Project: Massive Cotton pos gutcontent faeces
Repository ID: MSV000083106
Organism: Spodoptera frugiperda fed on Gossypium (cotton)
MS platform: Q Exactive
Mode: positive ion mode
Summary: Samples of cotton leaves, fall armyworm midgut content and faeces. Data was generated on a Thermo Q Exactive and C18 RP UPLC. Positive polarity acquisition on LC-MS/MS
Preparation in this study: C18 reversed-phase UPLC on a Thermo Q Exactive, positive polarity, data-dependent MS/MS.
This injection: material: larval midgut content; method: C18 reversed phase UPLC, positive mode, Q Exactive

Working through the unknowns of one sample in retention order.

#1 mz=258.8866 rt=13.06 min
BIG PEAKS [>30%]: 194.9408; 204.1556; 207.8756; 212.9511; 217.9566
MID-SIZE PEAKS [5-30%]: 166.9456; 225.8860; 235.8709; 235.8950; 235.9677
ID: Likely inorganic or metal-containing ion.

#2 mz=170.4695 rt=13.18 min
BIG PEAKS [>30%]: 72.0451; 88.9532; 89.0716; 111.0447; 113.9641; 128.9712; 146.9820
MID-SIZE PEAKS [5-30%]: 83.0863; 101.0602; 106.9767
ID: No formula scored well. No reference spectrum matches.

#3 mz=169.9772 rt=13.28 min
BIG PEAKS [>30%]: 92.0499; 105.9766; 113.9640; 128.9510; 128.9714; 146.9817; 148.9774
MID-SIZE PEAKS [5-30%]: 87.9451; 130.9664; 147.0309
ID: Likely inorganic or metal-containing ion.

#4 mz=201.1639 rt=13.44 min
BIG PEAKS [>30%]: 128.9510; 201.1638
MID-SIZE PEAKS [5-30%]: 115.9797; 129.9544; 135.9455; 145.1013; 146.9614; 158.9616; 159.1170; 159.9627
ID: Likely inorganic or metal-containing ion.

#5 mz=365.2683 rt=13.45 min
BIG PEAKS [>30%]: 57.0706 [C4H9+]; 85.0655 [C5H9O+]; 263.2003; 347.2582 [C22H35O3+ loss of H2O]
MID-SIZE PEAKS [5-30%]: 69.0704 [C5H9+]; 97.0656 [C6H9O+]; 135.1169 [C10H15+]; 165.1274 [C11H17O+]; 217.1431; 365.2688 [C22H37O4+ (precursor)]
ID: Likely formula C22H36O4 ([M+H]+, ion C22H37O4+).

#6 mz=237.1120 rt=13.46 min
BIG PEAKS [>30%]: 119.0495 [C8H7O+]; 213.9227
MID-SIZE PEAKS [5-30%]: 55.9351; 169.9327; 183.9123; 201.9228; 231.9331
SMALL PEAKS [<5%]: 172.9775; 185.9281; 203.9385
ID: Likely formula C13H16O4 ([M+H]+, ion C13H17O4+).

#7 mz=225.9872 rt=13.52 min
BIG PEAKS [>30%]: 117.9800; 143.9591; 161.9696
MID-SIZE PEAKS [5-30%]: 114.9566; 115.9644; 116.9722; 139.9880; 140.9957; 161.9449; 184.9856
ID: Likely inorganic or metal-containing ion.

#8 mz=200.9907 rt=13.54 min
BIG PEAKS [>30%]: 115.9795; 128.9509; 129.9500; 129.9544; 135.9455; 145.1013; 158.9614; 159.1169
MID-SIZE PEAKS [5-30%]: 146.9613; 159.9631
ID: Likely inorganic or metal-containing ion.

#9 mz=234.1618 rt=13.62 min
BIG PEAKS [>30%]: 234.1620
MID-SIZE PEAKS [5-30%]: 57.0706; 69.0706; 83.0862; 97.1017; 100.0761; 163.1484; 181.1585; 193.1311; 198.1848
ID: Mass differences fit HCl to 198.1848. Fragments with one fitting formula: 163.1484 C12H19+, 100.0761 C5H10NO+, 97.1017 C7H13+, 83.0862 C6H11+, 69.0706 C5H9+, 57.0706 C4H9+. No formula scored well. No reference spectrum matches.

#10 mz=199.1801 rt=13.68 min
BIG PEAKS [>30%]: 74.0971 [C4H12N+]; 100.0761 [C5H10NO+ loss of C6H13N]; 199.1804 [C11H23N2O+ (precursor)]
MID-SIZE PEAKS [5-30%]: 115.9644; 116.9620; 126.9557
SMALL PEAKS [<5%]: 125.0029; 134.9728; 156.9669; 165.9619
ID: Likely formula C11H22N2O ([M+H]+, ion C11H23N2O+). Likely class: Organic carbonic acids and derivatives. A better scan would help confirm this.
Possible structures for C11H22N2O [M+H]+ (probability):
18% 3-cyclohexyl-1,1-diethylurea, CCN(CC)C(=O)NC1CCCCC1
82% not listed

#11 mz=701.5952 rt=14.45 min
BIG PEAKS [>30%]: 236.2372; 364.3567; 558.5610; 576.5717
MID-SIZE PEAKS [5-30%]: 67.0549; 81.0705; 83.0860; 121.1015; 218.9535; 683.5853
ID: Fragments with one fitting formula: 121.1015 C9H13+, 83.0860 C6H11+, 81.0705 C6H9+, 67.0549 C5H7+. No formula scored well. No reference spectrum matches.

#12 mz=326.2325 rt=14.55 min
BIG PEAKS [>30%]: 81.0705 [C6H9+]; 106.0503 [C3H8NO3+]; 172.0606 [C7H10NO4+]; 261.8954; 326.2327 [C18H32NO4+ (precursor)]
MID-SIZE PEAKS [5-30%]: 60.0451 [C2H6NO+]; 88.0398 [C3H6NO2+]; 95.0861 [C7H11+]; 203.1798 [C15H23+]; 221.1898 [C15H25O+]
ID: Likely formula C18H31NO4 ([M+H]+, ion C18H32NO4+).

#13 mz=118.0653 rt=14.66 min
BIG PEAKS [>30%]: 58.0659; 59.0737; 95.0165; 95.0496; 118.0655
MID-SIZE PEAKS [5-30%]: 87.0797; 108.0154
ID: The ion is C8H8N+.

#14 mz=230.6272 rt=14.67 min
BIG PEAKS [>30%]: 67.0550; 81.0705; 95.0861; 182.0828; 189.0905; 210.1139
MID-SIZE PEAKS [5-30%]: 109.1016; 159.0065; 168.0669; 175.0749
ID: No formula scored well. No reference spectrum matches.

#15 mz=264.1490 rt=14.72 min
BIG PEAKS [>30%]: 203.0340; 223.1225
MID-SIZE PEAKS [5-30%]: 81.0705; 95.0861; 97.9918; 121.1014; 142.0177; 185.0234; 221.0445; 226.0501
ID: Fragments with one fitting formula: 121.1014 C9H13+, 95.0861 C7H11+, 81.0705 C6H9+. No formula scored well. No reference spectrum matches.

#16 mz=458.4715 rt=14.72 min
BIG PEAKS [>30%]: 366.4094 [C25H52N+ loss of C7H8]; 458.4722 [C32H60N+ (precursor)]
MID-SIZE PEAKS [5-30%]: 91.0547 [C7H7+]; 212.2374 [C14H30N+]
SMALL PEAKS [<5%]: 58.0659 [C3H8N+]; 159.1166 [C12H15+]; 200.7920; 220.8475; 310.6969; 391.0596
ID: [M]+ of C32H60N; probably benzyl-didodecyl-methylazanium, CCCCCCCCCCCC[N+](C)(CCCCCCCCCCCC)Cc1ccccc1 or a near isomer. Likely class: Benzene and substituted derivatives.
Possible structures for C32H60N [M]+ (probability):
73% benzyl-didodecyl-methylazanium, CCCCCCCCCCCC[N+](C)(CCCCCCCCCCCC)Cc1ccccc1
27% not listed

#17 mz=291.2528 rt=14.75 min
BIG PEAKS [>30%]: 71.0862 [C5H11+]; 89.0603; 151.0967 [C6H15O4+]
MID-SIZE PEAKS [5-30%]: 57.0706 [C4H9+]; 85.1018 [C6H13+]; 133.0862; 217.2592
ID: Tentatively 2-[2-(2-decoxyethoxy)ethoxy]ethanol, CCCCCCCCCCOCCOCCOCCO or a related isomer (C16H34O4, [M+H]+). Likely class: Organooxygen compounds.
Possible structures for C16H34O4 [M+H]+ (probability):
51% 2-[2-(2-decoxyethoxy)ethoxy]ethanol, CCCCCCCCCCOCCOCCOCCO
49% not listed

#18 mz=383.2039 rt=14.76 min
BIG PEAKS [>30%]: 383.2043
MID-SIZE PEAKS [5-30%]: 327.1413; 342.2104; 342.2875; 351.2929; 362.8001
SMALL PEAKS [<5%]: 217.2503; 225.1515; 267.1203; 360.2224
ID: Ion formula probably C18H32NaO7+.

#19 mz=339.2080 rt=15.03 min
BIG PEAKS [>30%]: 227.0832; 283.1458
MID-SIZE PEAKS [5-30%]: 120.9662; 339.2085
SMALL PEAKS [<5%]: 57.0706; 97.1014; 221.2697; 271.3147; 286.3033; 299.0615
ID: Mass differences fit C4H8 to 283.1458. Formula candidates: C19H32O3P+ 0.16; C21H27N2O2+ 0.16; C20H32ClO2+ 0.08. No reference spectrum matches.

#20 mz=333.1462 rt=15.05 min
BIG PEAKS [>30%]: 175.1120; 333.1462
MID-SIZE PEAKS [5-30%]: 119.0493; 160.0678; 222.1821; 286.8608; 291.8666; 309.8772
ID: Likely metal adduct ion. A better scan would help confirm this.

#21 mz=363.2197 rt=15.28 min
BIG PEAKS [>30%]: 57.0706 [C4H9+]; 71.0862 [C5H11+]; 73.0291 [C3H5O2+]; 85.1018 [C6H13+]; 105.0009 [C3H5O2S+]; 331.2631
MID-SIZE PEAKS [5-30%]: 55.0186 [C3H3O+]; 99.1172 [C7H15+]; 177.0217 [C6H9O4S+]; 303.2682
ID: Ion formula probably C18H35O5S+.
Possible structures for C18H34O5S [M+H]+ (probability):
17% CCCCCCCCCCCCOC(=O)CCS(=O)CCC(=O)O (in silico)
83% not listed

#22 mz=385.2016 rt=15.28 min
BIG PEAKS [>30%]: 144.9932 [C3H6NaO3S+]; 313.1808 [C15H30NaO3S+ loss of C3H4O2]; 385.2015 [C18H34NaO5S+ (precursor)]
MID-SIZE PEAKS [5-30%]: 263.1982 [C15H28NaO2+]; 352.7921
SMALL PEAKS [<5%]: 118.9823; 142.9413 [C2NaO4S+]; 275.1369; 343.2846
ID: Ion formula probably C18H34NaO5S+.
Possible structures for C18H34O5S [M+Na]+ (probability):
13% CCCCCCCCCCCCOC(=O)CCS(=O)CCC(=O)O (in silico)
87% not listed

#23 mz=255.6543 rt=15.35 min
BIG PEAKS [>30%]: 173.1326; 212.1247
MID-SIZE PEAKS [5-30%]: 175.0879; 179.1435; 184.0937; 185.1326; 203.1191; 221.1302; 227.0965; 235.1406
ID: No formula scored well. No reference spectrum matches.

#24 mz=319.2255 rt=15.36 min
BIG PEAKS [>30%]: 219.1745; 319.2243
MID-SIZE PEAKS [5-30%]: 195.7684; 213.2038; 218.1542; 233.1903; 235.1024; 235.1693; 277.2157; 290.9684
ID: Mass differences fit C2H2O to 277.2157. Formula candidates: C20H31O3+ 0.24. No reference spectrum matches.

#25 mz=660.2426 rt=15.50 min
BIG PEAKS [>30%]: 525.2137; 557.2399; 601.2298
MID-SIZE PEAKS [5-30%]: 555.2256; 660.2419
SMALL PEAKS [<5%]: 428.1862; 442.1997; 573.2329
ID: Formula candidates: C34H39NNaO11+ 0.15. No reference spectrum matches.

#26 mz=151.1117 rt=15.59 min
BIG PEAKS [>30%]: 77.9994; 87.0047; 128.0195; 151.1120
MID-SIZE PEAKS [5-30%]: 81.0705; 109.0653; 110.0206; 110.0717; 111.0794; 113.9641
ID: The ion is C10H15O+.

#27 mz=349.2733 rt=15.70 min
BIG PEAKS [>30%]: 179.1431 [C12H19O+]; 349.2736 [C22H37O3+ (precursor)]
MID-SIZE PEAKS [5-30%]: 123.0805 [C8H11O+]; 293.2111 [C18H29O3+ loss of C4H8]; 331.2628
SMALL PEAKS [<5%]: 122.1517; 130.9645; 140.1305; 165.9661; 253.1099
ID: Likely formula C22H36O3 ([M+H]+, ion C22H37O3+).
Possible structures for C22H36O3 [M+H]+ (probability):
36% 12,15-Epoxy-13,14-dimethyleicosa-10,12,14-trienoic acid, CCCCCc1oc(C=CCCCCCCCCC(=O)O)c(C)c1C
64% not listed

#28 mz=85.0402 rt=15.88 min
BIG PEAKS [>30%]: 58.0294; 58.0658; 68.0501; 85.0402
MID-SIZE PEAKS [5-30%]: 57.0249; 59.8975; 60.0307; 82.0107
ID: Mass differences fit HCN to 58.0294. Fragments with one fitting formula: 58.0294 C2H4NO+. No formula scored well. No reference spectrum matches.

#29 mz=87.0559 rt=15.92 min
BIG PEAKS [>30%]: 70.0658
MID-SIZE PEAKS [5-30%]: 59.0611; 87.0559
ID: Fragments with one fitting formula: 59.0611 C2H7N2+. No formula scored well. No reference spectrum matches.

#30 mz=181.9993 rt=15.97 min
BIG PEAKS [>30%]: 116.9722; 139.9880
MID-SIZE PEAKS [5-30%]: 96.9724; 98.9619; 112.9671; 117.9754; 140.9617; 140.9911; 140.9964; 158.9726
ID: Likely inorganic or metal-containing ion.

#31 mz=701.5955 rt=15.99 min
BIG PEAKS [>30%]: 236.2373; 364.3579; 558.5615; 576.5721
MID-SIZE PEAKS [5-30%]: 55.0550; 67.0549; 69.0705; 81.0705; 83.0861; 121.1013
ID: Fragments with one fitting formula: 121.1013 C9H13+, 83.0861 C6H11+, 81.0705 C6H9+, 69.0705 C5H9+, 67.0549 C5H7+, 55.0550 C4H7+. Formula candidates: C40H82N2O5P+ 0.29. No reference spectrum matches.

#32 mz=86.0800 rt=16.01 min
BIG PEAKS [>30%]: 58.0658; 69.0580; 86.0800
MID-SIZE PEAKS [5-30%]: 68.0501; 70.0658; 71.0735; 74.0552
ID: No formula scored well. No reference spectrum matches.

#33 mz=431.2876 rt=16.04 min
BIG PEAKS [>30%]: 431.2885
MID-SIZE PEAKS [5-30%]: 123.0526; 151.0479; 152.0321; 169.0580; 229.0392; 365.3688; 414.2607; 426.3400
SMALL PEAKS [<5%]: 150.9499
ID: Ion formula probably C23H40N2NaO4+.

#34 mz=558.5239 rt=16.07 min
BIG PEAKS [>30%]: 130.1593 [C8H20N+]; 165.0911 [C10H13O2+]
MID-SIZE PEAKS [5-30%]: 215.8321; 215.8448; 236.2381 [C16H30N+]; 307.0263; 558.5198 [C37H68NO2+ (precursor)]
SMALL PEAKS [<5%]: 57.0115; 156.0372; 224.8307
ID: Ion formula probably C37H68NO2+.
Possible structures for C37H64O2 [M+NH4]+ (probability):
12% CCCCCCCC(=O)OC1CCC2(C)C(=CCC3C2CCC2(C)C(C(C)CCC(CC)C(C)C)CCC32)C1
3% CCCCCCCCC(=O)OC1CCC2(C)C(=CCC3C2CCC2(C)C(C(C)CCC(C)C(C)C)CCC32)C1
85% not listed
